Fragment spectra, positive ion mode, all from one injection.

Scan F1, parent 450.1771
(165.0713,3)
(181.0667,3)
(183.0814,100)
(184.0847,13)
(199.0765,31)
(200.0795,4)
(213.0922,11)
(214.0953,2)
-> No confident formula. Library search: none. It comes off at 3.3 min.

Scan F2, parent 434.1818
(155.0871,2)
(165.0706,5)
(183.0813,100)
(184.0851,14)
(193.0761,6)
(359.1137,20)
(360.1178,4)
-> Best ion formula, uncertain: C22H28NO8+. It comes off at 3.5 min.
Annotated peaks: m/z 165.0706 C13H9+; m/z 183.0813 C13H11O+; m/z 359.1137 C19H19O7+ (C3H9NO lost)

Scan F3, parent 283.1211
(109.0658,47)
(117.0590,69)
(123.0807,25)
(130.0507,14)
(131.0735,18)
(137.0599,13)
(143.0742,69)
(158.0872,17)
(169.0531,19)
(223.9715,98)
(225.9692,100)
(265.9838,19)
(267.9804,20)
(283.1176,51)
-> Fragments with one fitting formula: 109.0658 C7H9O+. No confident formula. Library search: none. It comes off at 3.4 min.

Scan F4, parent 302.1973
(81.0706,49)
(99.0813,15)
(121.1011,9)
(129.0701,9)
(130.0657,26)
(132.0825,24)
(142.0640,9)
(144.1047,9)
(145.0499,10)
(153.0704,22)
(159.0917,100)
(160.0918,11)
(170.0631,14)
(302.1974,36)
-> Best ion formula, uncertain: C15H28NO5+. This spectrum alone may not be enough to confirm it. It comes off at 3.3 min.
Annotated peaks: m/z 81.0706 C6H9+; m/z 99.0813 C6H11O+; m/z 121.1011 C9H13+; m/z 129.0701 C10H9+; m/z 130.0657 C9H8N+; m/z 132.0825 C9H10N+; m/z 145.0499 C6H9O4+; m/z 153.0704 C12H9+; m/z 302.1974 C15H28NO5+ (precursor)

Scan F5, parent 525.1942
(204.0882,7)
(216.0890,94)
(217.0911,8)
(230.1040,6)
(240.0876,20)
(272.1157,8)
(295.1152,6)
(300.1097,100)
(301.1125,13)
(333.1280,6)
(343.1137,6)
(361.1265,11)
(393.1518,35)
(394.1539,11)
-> Tentatively COC(=O)NC(C(=O)OC)C(O)Cc1c(C)nc2n(C)c3c(ncn3C3OC(CO)C(O)C3O)c(=O)n12 (C21H28N6O10, [M+H]+). It comes off at 3.3 min.
Annotated peaks: m/z 204.0882 C8H14NO5+; m/z 240.0876 C11H14NO5+; m/z 295.1152 C10H19N2O8+; m/z 333.1280 C8H21N4O10+; m/z 393.1518 C15H25N2O10+
Chance of each structure for C21H28N6O10 [M+H]+: COC(=O)NC(C(=O)OC)C(O)Cc1c(C)nc2n(C)c3c(ncn3C3OC(CO)C(O)C3O)c(=O)n12, p=56%; not listed, p=44%

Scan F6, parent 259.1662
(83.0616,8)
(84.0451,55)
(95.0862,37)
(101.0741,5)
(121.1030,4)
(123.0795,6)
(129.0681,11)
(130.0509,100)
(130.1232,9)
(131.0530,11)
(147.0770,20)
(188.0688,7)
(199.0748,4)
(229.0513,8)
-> Tentatively 4-methylhexanoylglutamine, CCC(C)CCC(=O)NC(CCC(N)=O)C(=O)O or a related isomer (C12H22N2O4, [M+H]+). Likely class: Carboxylic acids and derivatives. It comes off at 3.7 min.
Annotated peaks: m/z 83.0616 C4H7N2+; m/z 84.0451 C4H6NO+; m/z 95.0862 C7H11+; m/z 130.0509 C5H8NO3+; m/z 130.1232 C7H16NO+; m/z 147.0770 C5H11N2O3+
Chance of each structure for C12H22N2O4 [M+H]+: Gln-C7:0, CCCCCCC(=O)NC(CCC(N)=O)C(=O)O, p=30%; 4-methylhexanoylglutamine, CCC(C)CCC(=O)NC(CCC(N)=O)C(=O)O, p=14%; CC(C)CCCC(=O)NC(CCC(N)=O)C(=O)O (in silico), p=4%; not listed, p=52%

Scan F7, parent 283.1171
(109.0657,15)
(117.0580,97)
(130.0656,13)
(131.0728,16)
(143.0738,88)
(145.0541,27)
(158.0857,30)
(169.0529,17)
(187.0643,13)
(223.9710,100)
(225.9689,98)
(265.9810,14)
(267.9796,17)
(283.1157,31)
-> Fragments with one fitting formula: 130.0656 C9H8N+, 109.0657 C7H9O+. No confident formula. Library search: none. It comes off at 3.4 min.

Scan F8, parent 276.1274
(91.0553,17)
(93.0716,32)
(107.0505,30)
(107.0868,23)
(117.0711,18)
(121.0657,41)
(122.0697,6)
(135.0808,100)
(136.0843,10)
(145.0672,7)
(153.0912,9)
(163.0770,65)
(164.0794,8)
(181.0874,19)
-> Best ion formula, uncertain: C12H22NO4S+. It comes off at 3.2 min.
Annotated peaks: m/z 91.0553 C7H7+; m/z 107.0505 C7H7O+; m/z 107.0868 C8H11+; m/z 117.0711 C9H9+; m/z 121.0657 C8H9O+; m/z 135.0808 C9H11O+; m/z 153.0912 C9H13O2+; m/z 163.0770 C10H11O2+; m/z 181.0874 C10H13O3+ (C2H9NOS lost)

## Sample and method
Organisms in the study include: Homo sapiens, Vigna unguiculata
Mass spectrometer: maXis
Study design: Untargeted mass spectrometry of methanol extracts from legume (cowpea) food samples, part of a legume consumption study that also involved human urine. Samples are cowpea varieties and a few complex food samples, with blanks.
Extract: methanol
Data set: legume consumption untargeted MS data
MassIVE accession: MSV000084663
